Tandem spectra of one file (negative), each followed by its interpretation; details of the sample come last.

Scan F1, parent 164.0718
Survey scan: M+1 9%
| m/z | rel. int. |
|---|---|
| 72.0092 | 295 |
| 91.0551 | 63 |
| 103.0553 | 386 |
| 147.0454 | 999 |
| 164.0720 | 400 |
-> Neutral losses: NH3 to 147.0454. Assigned ions: 147.0454 C9H7O2-, 103.0553 C8H7-, 72.0092 C2H2NO2-. Likely Phenylalanine, NC(Cc1ccccc1)C(=O)O (C9H11NO2, [M-H]-). Class: Carboxylic acids and derivatives. Eluted at 11.9 min. Collision energy 40.
Chance of each structure for C9H11NO2 [M-H]-: Phenylalanine, NC(Cc1ccccc1)C(=O)O, p=0.74 | other, p=0.26

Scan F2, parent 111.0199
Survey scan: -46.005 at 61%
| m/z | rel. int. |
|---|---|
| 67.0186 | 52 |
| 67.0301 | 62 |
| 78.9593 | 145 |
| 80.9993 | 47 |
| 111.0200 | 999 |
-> Neutral losses: CO2 to 67.0301. Ion formula C4H3N2O2-; adduct and structure open. Eluted at 11.6 min. Collision energy 40.

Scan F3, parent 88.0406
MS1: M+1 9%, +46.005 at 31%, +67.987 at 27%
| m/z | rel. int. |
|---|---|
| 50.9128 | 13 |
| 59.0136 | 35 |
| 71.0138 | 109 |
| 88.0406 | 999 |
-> Neutral losses: NH3 to 71.0138. Main product ions: 71.0138 C3H3O2-, 59.0136 C2H3O2-. [M-H]- of C3H7NO2; a weak lead is beta-Alanine, NCCC(=O)O or something close to it. Eluted at 12.3 min. Collision energy 40.
Chance of each structure for C3H7NO2 [M-H]-: beta-Alanine, NCCC(=O)O, p=0.17 | Alanine, CC(N)C(=O)O, p=0.17 | Lactamide, CC(O)C(N)=O, p=0.04 | other, p=0.62

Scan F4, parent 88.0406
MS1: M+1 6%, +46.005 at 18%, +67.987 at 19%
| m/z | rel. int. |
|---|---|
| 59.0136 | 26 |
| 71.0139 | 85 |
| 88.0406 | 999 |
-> Neutral losses: NH3 to 71.0139. Main product ions: 71.0139 C3H3O2-, 59.0136 C2H3O2-. [M-H]- of C3H7NO2; a weak lead is Alanine, CC(N)C(=O)O or something close to it. Class: Carboxylic acids and derivatives. Eluted at 12.2 min. Collision energy 40.
Chance of each structure for C3H7NO2 [M-H]-: Alanine, CC(N)C(=O)O, p=0.41 | beta-Alanine, NCCC(=O)O, p=0.06 | other, p=0.53

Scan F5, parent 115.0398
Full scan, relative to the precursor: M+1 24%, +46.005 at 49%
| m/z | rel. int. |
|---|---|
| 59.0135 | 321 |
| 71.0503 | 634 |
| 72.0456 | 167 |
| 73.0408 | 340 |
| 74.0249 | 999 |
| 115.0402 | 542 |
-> Neutral losses: CO2 to 71.0503. Small ions: 74.0249 C2H4NO2-, 73.0408 C2H5N2O-, 71.0503 C4H7O-. Formula: undetermined. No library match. Eluted at 12.3 min. Collision energy 40.

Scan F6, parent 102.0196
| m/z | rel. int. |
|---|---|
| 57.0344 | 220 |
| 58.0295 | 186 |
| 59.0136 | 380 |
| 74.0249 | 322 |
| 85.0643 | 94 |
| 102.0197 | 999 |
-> Neutral losses: CO to 74.0249, HNCO to 59.0136, CO2 to 58.0295. Tentatively N-formylglycine, O=CNCC(=O)O (C3H5NO3, [M-H]-). Class: Carboxylic acids and derivatives. Eluted at 12.0 min. Collision energy 40.
Chance of each structure for C3H5NO3 [M-H]-: N-formylglycine, O=CNCC(=O)O, p=0.68 | other, p=0.32

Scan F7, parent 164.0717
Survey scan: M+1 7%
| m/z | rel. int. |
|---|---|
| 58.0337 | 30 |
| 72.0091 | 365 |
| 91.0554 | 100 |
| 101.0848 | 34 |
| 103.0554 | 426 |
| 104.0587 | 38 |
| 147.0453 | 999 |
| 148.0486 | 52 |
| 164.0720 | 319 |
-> Neutral losses: NH3 to 147.0453. Fragments: 147.0453 C9H7O2-, 103.0554 C8H7-, 72.0091 C2H2NO2-. Likely Phenylalanine, NC(Cc1ccccc1)C(=O)O (C9H11NO2, [M-H]-). Class: Carboxylic acids and derivatives. Eluted at 11.7 min. Collision energy 40.
Chance of each structure for C9H11NO2 [M-H]-: Phenylalanine, NC(Cc1ccccc1)C(=O)O, p=0.73 | other, p=0.27

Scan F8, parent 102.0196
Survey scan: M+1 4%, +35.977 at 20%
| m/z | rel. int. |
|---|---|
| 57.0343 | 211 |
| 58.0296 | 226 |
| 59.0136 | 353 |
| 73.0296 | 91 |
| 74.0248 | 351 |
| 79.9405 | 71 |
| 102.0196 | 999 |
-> Neutral losses: CO to 74.0248, HNCO to 59.0136, CO2 to 58.0296. Peaks explained: 74.0248 C2H4NO2-, 59.0136 C2H3O2-, 58.0296 C2H4NO-. Tentatively N-formylglycine, O=CNCC(=O)O (C3H5NO3, [M-H]-). Class: Carboxylic acids and derivatives. Eluted at 11.6 min. Collision energy 40.
Chance of each structure for C3H5NO3 [M-H]-: N-formylglycine, O=CNCC(=O)O, p=0.69 | other, p=0.31

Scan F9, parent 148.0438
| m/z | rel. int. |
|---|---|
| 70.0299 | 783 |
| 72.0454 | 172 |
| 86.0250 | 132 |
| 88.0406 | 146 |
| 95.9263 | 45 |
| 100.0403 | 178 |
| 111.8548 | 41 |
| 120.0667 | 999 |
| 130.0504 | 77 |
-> Peaks explained: 100.0403 C4H6NO2-, 88.0406 C3H6NO2-, 86.0250 C3H4NO2-, 72.0454 C3H6NO-, 70.0299 C3H4NO-. Ion formula C5H10NO2S-; adduct and structure open. Class: Carboxylic acids and derivatives. The spectrum may be mixed. Eluted at 12.3 min. Collision energy 40.

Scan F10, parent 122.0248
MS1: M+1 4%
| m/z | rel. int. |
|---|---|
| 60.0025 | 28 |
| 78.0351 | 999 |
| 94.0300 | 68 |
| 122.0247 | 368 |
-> Neutral losses: CO2 to 78.0351. Fragments: 94.0300 C5H4NO-, 78.0351 C5H4N-. Ion C6H4NO2-, likely [M-H]- of C6H5NO2; structure open. Eluted at 11.8 min. Collision energy 40.
Chance of each structure for C6H5NO2 [M-H]-: nicotinic acid, O=C(O)c1cccnc1, p=0.36 | Isonicotinic acid, O=C(O)c1ccncc1, p=0.04 | other, p=0.60

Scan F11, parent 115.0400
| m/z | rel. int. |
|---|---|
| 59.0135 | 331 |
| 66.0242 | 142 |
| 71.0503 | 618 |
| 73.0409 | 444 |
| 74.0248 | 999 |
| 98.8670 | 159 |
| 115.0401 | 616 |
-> Neutral losses: CO2 to 71.0503. Main product ions: 71.0503 C4H7O-, 59.0135 C2H3O2-. Ion C5H7O3-, likely [M-H]- of C5H8O3; structure open. Eluted at 12.1 min. Collision energy 40.

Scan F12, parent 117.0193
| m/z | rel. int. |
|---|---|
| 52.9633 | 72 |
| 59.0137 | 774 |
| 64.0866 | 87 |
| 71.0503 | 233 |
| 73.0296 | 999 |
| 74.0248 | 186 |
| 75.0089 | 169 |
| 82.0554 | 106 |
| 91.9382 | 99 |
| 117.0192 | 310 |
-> Neutral losses: CO2 to 73.0296. Fragment formulas: 75.0089 C2H3O3-, 73.0296 C3H5O2-, 59.0137 C2H3O2-. Tentatively Succinic acid, O=C(O)CCC(=O)O (C4H6O4, [M-H]-). The spectrum may be mixed. Eluted at 12.0 min. Collision energy 40.
Chance of each structure for C4H6O4 [M-H]-: Succinic acid, O=C(O)CCC(=O)O, p=0.55 | other, p=0.45

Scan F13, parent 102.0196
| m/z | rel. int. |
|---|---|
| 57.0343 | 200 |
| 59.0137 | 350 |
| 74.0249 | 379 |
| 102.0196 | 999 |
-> Neutral losses: CO to 74.0249, HNCO to 59.0137. Assigned ions: 74.0249 C2H4NO2-, 59.0137 C2H3O2-. Ion C3H4NO3-, likely [M-H]- of C3H5NO3; structure open. Eluted at 12.4 min. Collision energy 40.
Chance of each structure for C3H5NO3 [M-H]-: 3,3-dihydroxyazetidin-2-one, O=C1NCC1(O)O, p=0.30 | 2-hydroxy-3-oxopropanamide, NC(=O)C(O)C=O, p=0.11 | N-formylglycine, O=CNCC(=O)O, p=0.09 | other, p=0.50

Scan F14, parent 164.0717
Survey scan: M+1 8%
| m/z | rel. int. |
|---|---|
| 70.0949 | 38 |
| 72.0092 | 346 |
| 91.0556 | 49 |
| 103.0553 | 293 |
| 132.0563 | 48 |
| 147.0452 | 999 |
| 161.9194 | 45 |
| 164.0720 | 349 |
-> Neutral losses: NH3 to 147.0452. Fragments: 147.0452 C9H7O2-, 103.0553 C8H7-, 91.0556 C7H7-, 72.0092 C2H2NO2-. Likely Phenylalanine, NC(Cc1ccccc1)C(=O)O (C9H11NO2, [M-H]-). Class: Carboxylic acids and derivatives. Eluted at 12.1 min. Collision energy 40.
Chance of each structure for C9H11NO2 [M-H]-: Phenylalanine, NC(Cc1ccccc1)C(=O)O, p=0.74 | other, p=0.26

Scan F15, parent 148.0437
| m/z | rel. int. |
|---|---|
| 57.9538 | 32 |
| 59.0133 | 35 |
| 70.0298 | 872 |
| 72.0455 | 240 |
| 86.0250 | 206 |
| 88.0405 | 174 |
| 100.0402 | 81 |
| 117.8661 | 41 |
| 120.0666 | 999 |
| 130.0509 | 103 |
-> Ion formula C5H10NO2S-; adduct and structure open. Class: Carboxylic acids and derivatives. The spectrum may be mixed. Eluted at 11.7 min. Collision energy 40.

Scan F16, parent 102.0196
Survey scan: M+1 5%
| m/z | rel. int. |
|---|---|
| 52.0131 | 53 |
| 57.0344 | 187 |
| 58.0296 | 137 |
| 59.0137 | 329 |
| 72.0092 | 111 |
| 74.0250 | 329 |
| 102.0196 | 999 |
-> Neutral losses: CO to 74.0250, CH2O to 72.0092, HNCO to 59.0137, CO2 to 58.0296. Peaks explained: 74.0250 C2H4NO2-, 59.0137 C2H3O2-, 58.0296 C2H4NO-. Tentatively N-formylglycine, O=CNCC(=O)O (C3H5NO3, [M-H]-). Class: Carboxylic acids and derivatives. Eluted at 11.8 min. Collision energy 40.
Chance of each structure for C3H5NO3 [M-H]-: N-formylglycine, O=CNCC(=O)O, p=0.68 | other, p=0.32

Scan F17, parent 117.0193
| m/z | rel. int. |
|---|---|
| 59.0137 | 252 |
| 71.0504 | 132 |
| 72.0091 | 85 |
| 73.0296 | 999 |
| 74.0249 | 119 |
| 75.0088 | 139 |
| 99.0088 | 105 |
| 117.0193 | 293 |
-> Neutral losses: CO2 to 73.0296. Main product ions: 99.0088 C4H3O3-, 75.0088 C2H3O3-, 73.0296 C3H5O2-, 59.0137 C2H3O2-. Tentatively Succinic acid, O=C(O)CCC(=O)O (C4H6O4, [M-H]-). The spectrum may be mixed. Eluted at 11.7 min. Collision energy 40.
Chance of each structure for C4H6O4 [M-H]-: Succinic acid, O=C(O)CCC(=O)O, p=0.56 | other, p=0.44

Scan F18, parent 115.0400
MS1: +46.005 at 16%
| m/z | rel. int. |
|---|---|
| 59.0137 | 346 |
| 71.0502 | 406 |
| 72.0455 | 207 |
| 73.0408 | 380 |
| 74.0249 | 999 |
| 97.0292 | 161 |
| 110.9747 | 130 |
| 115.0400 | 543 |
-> Neutral losses: H2O to 97.0292, CO2 to 71.0502. Assigned ions: 71.0502 C4H7O-, 59.0137 C2H3O2-. Ion C5H7O3-, likely [M-H]- of C5H8O3; structure open. Eluted at 11.9 min. Collision energy 40.

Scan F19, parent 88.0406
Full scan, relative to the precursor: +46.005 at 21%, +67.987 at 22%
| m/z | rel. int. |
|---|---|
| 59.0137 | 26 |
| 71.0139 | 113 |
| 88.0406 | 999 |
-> Neutral losses: NH3 to 71.0139. [M-H]- of C3H7NO2; a weak lead is Alanine, CC(N)C(=O)O or something close to it. Class: Carboxylic acids and derivatives. Eluted at 12.0 min. Collision energy 40.
Chance of each structure for C3H7NO2 [M-H]-: Alanine, CC(N)C(=O)O, p=0.41 | beta-Alanine, NCCC(=O)O, p=0.06 | other, p=0.53

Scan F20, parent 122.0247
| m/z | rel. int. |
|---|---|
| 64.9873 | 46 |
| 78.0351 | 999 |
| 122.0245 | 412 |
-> Neutral losses: CO2 to 78.0351. Ion C6H4NO2-, likely [M-H]- of C6H5NO2; structure open. A better scan would help confirm this. Eluted at 12.4 min. Collision energy 40.
Chance of each structure for C6H5NO2 [M-H]-: nicotinic acid, O=C(O)c1cccnc1, p=0.37 | Isonicotinic acid, O=C(O)c1ccncc1, p=0.07 | other, p=0.56

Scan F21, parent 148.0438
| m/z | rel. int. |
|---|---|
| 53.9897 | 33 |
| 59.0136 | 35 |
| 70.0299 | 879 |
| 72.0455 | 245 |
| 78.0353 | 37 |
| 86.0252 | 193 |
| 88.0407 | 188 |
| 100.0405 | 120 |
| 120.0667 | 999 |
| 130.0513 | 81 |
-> Peaks explained: 86.0252 C3H4NO2-, 72.0455 C3H6NO-, 70.0299 C3H4NO-. Ion formula C5H10NO2S-; adduct and structure open. Class: Carboxylic acids and derivatives. The spectrum may be mixed. Eluted at 11.9 min. Collision energy 40.

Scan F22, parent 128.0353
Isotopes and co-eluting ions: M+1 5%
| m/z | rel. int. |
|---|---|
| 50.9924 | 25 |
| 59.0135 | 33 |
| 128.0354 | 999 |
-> Ion formula C5H6NO3-; adduct and structure open. A better scan would help confirm this. Eluted at 12.5 min. Collision energy 40.

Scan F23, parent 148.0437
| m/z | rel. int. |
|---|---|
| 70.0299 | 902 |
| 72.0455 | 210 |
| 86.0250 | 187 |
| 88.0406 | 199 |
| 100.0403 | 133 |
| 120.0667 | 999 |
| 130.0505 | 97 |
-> Assigned ions: 88.0406 C3H6NO2-, 72.0455 C3H6NO-, 70.0299 C3H4NO-. Ion formula C5H10NO2S-; adduct and structure open. Class: Carboxylic acids and derivatives. The spectrum may be mixed. Eluted at 12.1 min. Collision energy 40.

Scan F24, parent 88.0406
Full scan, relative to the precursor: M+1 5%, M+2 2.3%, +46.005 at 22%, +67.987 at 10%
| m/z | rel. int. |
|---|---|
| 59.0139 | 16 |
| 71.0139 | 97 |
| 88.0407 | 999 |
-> Neutral losses: NH3 to 71.0139. Fragment formulas: 71.0139 C3H3O2-, 59.0139 C2H3O2-. [M-H]- of C3H7NO2; a weak lead is Alanine, CC(N)C(=O)O or something close to it. Class: Carboxylic acids and derivatives. Eluted at 11.8 min. Collision energy 40.
Chance of each structure for C3H7NO2 [M-H]-: Alanine, CC(N)C(=O)O, p=0.41 | beta-Alanine, NCCC(=O)O, p=0.06 | other, p=0.53

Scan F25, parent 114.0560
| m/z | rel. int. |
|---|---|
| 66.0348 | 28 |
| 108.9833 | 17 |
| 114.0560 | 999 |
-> Ion C5H8NO2-, likely [M-H]- of C5H9NO2; structure open. A better scan would help confirm this. Eluted at 12.0 min. Collision energy 40.

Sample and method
Organism or sample type: Mus musculus
Instrument: Thermo Q Exactive Orbitrap
Material: T cells
Extract: 80% methanol
Sample: chromatography: HILIC; XBridge Amide (100 x 4.6mm,3.5um)
Repository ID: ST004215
